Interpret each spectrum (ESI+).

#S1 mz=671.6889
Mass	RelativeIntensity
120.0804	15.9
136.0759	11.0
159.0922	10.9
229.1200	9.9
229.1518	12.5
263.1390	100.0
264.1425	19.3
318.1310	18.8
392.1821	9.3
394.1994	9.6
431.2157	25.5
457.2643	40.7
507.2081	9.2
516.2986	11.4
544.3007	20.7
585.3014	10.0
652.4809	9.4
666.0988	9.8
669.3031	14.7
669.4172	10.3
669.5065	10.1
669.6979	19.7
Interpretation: By mass alone: 136.0759 C8H10NO+, 120.0804 C8H10N+. Formula: undetermined. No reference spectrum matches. RT = 4.1 min

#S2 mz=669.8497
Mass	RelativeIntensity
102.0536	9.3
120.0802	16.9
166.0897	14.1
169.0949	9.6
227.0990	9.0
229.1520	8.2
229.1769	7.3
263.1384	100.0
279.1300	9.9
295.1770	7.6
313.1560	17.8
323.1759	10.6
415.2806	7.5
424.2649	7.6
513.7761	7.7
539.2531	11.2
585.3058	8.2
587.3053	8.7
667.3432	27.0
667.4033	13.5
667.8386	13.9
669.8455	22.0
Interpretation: By mass alone: 120.0802 C8H10N+, 102.0536 C4H8NO2+. Formula: undetermined. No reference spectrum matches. RT = 4.1 min

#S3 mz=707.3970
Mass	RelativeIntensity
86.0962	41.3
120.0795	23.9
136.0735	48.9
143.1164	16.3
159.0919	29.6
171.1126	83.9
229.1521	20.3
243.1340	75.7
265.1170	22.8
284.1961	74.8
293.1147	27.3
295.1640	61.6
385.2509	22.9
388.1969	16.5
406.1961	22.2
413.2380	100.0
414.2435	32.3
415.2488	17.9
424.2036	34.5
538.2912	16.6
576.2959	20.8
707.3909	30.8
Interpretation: Tentatively CC(C)CC(N)C(=O)NC(C(=O)NC(CCC(=O)O)C(=O)NC(C)C(=O)NC(CC(C)C)C(=O)NC(Cc1ccc(O)cc1)C(=O)O)C(C)C or a related isomer (C34H54N6O10, [M+H]+). Estimated probability 0.50. RT = 4.1 min.
Fragment ions: 707.3909 precursor; 576.2959 C28H42N5O8+; 406.1961 C20H28N3O6+; 284.1961 C14H26N3O3+; 171.1126 C8H15N2O2+; 159.0919 C10H11N2+; 143.1164 C7H15N2O+; 120.0795 C8H10N+; 86.0962 C5H12N+

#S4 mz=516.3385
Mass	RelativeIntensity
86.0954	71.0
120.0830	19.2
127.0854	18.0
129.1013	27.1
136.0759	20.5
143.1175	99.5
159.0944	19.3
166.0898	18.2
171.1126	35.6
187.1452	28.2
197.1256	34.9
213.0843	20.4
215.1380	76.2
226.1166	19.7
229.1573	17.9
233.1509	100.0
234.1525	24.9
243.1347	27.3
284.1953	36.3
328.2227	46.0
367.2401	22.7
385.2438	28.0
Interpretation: Ion formula probably C24H46N5O7+. A better scan would help confirm this. Estimated probability 0.65. RT = 4.1 min.
Fragment ions: 367.2401 C16H35N2O7+; 328.2227 C16H30N3O4+; 284.1953 C14H26N3O3+; 229.1573 C16H21O+; 226.1166 C10H16N3O3+; 215.1380 C10H19N2O3+; 171.1126 C8H15N2O2+; 143.1175 C7H15N2O+; 136.0759 C8H10NO+; 129.1013 C6H13N2O+; 127.0854 C6H11N2O+; 86.0954 C5H12N+

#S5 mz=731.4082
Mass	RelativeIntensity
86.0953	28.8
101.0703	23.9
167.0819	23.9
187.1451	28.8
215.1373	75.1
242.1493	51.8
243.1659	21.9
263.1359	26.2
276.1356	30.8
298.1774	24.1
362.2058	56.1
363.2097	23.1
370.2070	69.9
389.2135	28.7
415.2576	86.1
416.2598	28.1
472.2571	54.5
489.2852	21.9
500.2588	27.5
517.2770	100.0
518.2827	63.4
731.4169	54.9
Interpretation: By mass alone: 101.0703 C4H9N2O+, 86.0953 C5H12N+. Formula: undetermined. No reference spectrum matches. RT = 4.2 min

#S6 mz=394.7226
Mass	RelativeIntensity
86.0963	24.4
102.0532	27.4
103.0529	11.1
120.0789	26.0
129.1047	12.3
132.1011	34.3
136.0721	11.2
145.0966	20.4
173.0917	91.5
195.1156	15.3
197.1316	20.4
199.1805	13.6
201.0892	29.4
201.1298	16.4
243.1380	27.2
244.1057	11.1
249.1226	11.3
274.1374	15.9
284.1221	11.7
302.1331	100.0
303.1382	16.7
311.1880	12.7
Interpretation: By mass alone: 102.0532 C4H8NO2+, 86.0963 C5H12N+. Formula: undetermined. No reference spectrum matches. RT = 4.2 min

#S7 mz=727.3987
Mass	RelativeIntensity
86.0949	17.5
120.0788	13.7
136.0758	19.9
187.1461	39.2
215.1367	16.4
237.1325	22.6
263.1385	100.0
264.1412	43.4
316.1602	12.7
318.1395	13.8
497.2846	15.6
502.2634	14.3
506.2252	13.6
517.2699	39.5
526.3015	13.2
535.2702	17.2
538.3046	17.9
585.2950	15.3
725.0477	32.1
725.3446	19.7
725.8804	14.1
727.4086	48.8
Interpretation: Ion formula probably C37H55N6O9+. Estimated probability 0.51. RT = 4.2 min.
Fragment ions: 585.2950 C35H41N2O6+; 538.3046 C34H40N3O3+; 502.2634 C25H36N5O6+; 318.1395 C11H20N5O6+; 263.1385 C14H19N2O3+; 187.1461 C14H19+; 136.0758 C8H10NO+; 86.0949 C5H12N+
Possible structures for C37H54N6O9 [M+H]+ (probability): CCC(C)C(NC(=O)C(NC(=O)C(N)Cc1ccc(O)cc1)C(C)C)C(=O)NC(Cc1ccc(O)cc1)C(=O)NC(C(=O)NC(C)C(=O)O)C(C)C: 32%; CCC(C)C(NC(=O)C(Cc1ccc(O)cc1)NC(=O)C(N)C(C)C)C(=O)NC(C(=O)NC(Cc1ccc(O)cc1)C(=O)NC(C)C(=O)O)C(C)C: 4%; something else: 64%

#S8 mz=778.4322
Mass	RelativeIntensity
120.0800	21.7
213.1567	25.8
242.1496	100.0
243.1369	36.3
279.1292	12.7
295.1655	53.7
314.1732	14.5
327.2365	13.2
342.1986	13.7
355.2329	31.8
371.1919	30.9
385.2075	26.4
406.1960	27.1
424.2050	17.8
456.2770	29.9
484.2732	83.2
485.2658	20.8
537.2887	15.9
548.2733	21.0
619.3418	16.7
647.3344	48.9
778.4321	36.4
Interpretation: Likely formula C37H59N7O11 ([M+H]+, ion C37H60N7O11+). Estimated probability 0.90. RT = 4.2 min.
Fragment ions: 778.4321 precursor; 548.2733 C26H38N5O8+; 327.2365 C16H31N4O3+; 279.1292 C9H19N4O6+; 243.1369 C16H19O2+; 242.1496 C11H20N3O3+; 120.0800 C8H10N+

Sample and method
Organism or sample type: Homo sapiens
Mass spectrometer: maXis
Preparation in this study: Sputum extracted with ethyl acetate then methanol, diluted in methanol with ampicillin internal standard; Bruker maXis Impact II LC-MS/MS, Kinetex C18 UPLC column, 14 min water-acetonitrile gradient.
Sample: material: sputum; extract: ethyl acetate and methanol; clinical group: cystic fibrosis; method: Bruker maXis Impact II, C18 reversed-phase LC-MS/MS
Dataset: Longitudinal CF Sputum Samples
Keywords: Cystic Fibrosis
